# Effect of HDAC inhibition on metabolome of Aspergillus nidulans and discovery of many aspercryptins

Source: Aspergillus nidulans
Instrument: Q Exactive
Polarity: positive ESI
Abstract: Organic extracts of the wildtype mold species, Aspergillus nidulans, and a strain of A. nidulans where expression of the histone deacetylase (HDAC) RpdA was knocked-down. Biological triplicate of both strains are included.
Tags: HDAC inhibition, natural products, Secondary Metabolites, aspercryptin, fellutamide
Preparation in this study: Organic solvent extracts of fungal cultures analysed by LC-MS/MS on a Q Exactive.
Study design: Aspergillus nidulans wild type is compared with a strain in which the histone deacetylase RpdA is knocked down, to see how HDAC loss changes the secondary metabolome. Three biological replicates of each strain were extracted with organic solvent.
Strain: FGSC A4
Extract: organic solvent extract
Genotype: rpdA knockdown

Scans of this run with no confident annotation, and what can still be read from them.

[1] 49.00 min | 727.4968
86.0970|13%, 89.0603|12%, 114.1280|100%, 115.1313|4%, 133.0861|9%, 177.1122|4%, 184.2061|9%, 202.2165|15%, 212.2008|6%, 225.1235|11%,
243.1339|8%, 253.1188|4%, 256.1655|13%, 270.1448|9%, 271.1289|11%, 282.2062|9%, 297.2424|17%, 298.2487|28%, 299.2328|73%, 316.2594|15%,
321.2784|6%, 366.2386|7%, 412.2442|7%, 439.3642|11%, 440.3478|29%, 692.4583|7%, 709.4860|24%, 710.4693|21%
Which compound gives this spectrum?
Tentative composition C36H67N6O9+. Confidence 0.59.

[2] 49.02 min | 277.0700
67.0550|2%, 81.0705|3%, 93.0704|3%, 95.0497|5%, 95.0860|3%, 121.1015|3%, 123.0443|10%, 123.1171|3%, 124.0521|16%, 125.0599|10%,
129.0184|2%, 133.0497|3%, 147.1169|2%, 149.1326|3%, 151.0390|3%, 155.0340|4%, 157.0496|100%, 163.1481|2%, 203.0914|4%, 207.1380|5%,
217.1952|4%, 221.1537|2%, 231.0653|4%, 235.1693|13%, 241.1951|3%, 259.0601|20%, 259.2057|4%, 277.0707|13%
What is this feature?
Losses from the precursor: H2O to 259.0601. Tentative composition C14H13O6+. May be an in-source fragment. Confidence 0.79.

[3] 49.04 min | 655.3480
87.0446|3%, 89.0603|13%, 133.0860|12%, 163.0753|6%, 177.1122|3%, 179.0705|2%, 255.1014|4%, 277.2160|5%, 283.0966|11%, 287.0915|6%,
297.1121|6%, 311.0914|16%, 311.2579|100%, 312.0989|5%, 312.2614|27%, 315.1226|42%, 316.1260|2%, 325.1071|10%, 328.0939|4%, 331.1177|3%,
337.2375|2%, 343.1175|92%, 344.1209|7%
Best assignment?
By mass alone: 133.0860 C6H13O3+, 89.0603 C4H9O2+. No formula scored well. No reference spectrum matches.
